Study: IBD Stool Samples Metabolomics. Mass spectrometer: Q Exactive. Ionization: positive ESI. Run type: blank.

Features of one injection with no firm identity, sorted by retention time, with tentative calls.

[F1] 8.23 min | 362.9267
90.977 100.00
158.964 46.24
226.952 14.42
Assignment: Likely salt cluster ion: C5H5O10Na6+. Estimated probability 0.94.

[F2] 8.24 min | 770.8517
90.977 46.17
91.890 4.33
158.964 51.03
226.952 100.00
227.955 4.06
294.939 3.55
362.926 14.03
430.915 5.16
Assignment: Likely salt cluster ion: C11H11O22Na12+. This scan alone may not settle the call. Estimated probability 0.83.

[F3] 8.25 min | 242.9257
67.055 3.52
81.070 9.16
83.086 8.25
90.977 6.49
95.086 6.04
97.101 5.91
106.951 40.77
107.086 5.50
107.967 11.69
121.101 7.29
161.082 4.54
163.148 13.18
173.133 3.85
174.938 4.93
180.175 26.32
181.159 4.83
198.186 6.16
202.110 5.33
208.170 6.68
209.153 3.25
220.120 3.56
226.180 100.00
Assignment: Not annotated.

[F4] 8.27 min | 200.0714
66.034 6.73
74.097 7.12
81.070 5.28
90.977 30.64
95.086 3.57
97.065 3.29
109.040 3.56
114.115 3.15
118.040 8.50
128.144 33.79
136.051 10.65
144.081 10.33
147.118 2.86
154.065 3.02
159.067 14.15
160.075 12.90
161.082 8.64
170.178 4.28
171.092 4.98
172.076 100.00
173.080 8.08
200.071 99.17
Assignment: Precursor loses CO to 172.076. Fragments with one fitting formula: 159.067 C8H7N4+, 144.081 C10H10N+, 66.034 C4H4N+.

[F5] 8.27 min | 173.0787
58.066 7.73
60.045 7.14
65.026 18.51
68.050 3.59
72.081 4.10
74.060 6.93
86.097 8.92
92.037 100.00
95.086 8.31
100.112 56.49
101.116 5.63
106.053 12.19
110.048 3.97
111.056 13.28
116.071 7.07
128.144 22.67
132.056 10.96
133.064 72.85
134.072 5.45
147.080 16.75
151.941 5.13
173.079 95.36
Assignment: Tentative composition C6H14NaO4+. Another ion of the same compound would help confirm this. Much of the strong signal is not assigned to this ion.

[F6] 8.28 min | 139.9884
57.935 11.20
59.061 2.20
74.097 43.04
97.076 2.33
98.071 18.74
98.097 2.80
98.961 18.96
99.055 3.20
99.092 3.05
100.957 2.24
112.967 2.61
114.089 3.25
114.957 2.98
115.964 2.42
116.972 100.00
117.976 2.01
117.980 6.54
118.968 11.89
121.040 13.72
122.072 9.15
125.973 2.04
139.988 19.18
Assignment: Likely inorganic or metal-containing ion. This scan alone may not settle the call. Estimated probability 0.78.

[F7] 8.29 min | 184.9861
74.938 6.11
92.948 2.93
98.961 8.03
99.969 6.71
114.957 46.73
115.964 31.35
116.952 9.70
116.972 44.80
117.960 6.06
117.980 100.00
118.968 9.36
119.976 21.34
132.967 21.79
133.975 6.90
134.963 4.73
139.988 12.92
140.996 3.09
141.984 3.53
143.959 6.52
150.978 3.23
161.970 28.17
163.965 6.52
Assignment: Likely inorganic or metal-containing ion. Estimated probability 0.80.

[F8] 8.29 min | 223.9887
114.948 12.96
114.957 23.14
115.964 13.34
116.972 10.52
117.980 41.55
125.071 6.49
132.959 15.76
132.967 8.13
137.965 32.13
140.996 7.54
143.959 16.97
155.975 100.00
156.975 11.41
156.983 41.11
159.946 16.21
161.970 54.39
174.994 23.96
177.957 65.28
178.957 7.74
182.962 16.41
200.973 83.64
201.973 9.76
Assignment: Likely inorganic or metal-containing ion. Estimated probability 0.80.

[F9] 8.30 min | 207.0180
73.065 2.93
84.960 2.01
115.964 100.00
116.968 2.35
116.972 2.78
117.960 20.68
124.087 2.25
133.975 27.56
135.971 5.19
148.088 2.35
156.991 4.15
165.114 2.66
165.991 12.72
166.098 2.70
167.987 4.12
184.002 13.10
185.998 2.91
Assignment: Likely inorganic or metal-containing ion. Estimated probability 0.80.

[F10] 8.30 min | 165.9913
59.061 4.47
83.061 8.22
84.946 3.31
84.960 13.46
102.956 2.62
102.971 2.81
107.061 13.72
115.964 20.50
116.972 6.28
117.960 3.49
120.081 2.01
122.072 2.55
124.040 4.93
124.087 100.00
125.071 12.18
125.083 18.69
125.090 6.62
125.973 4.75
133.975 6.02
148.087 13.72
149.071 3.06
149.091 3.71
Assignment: Likely inorganic or metal-containing ion. This scan alone may not settle the call. Estimated probability 0.78.

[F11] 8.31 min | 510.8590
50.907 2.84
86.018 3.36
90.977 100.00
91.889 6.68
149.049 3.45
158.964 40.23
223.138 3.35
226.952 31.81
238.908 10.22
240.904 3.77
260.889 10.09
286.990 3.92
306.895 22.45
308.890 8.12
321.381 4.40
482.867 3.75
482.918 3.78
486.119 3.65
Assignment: Likely inorganic or metal-containing ion. Estimated probability 0.80.

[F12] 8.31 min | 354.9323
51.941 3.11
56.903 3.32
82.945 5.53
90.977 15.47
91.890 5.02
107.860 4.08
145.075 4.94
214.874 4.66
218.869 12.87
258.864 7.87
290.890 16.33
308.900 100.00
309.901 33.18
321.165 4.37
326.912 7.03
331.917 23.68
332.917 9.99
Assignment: Likely inorganic or metal-containing ion. Estimated probability 0.80.

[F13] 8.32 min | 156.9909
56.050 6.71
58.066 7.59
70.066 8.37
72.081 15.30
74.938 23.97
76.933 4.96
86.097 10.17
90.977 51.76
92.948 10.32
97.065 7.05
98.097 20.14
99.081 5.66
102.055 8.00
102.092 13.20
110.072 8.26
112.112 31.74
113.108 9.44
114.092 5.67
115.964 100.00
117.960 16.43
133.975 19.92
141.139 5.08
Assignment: Likely inorganic or metal-containing ion. This scan alone may not settle the call. Estimated probability 0.78.

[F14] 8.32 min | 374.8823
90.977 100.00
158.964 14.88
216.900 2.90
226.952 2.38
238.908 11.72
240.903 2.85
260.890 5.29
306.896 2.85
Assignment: Likely inorganic or metal-containing ion. Estimated probability 0.80.

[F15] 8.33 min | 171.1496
55.055 11.85 <C4H7+ (loss of C5H12N2O)>
60.045 10.94 <C2H6NO+ (loss of C7H13N)>
67.055 11.27 <C5H7+ (loss of C4H12N2O)>
72.045 43.31 <C3H6NO+ (loss of C6H13N)>
72.081 13.72 <C4H10N+ (loss of C5H9NO)>
83.086 14.55 <C6H11+ (loss of C3H8N2O)>
86.097 12.32 <C5H12N+ (loss of C4H7NO)>
88.953 12.68
89.071 84.77 <C3H9N2O+ (loss of C6H10)>
95.086 15.39 <C7H11+ (loss of C2H8N2O)>
97.065 9.64 <C6H9O+ (loss of C3H10N2)>
100.025 28.61
100.112 100.00 <C6H14N+ (loss of C3H5NO)>
111.044 9.80
111.081 19.02 <C7H11O+ (loss of C2H8N2)>
128.144 21.37 <C8H18N+ (loss of HNCO)>
130.967 13.10
131.930 11.80
148.028 13.65
148.977 29.86
149.941 28.27
171.150 89.55 <C9H19N2O+ (precursor)>
Assignment: Likely formula C9H18N2O ([M+H]+, ion C9H19N2O+). Estimated probability 0.86.
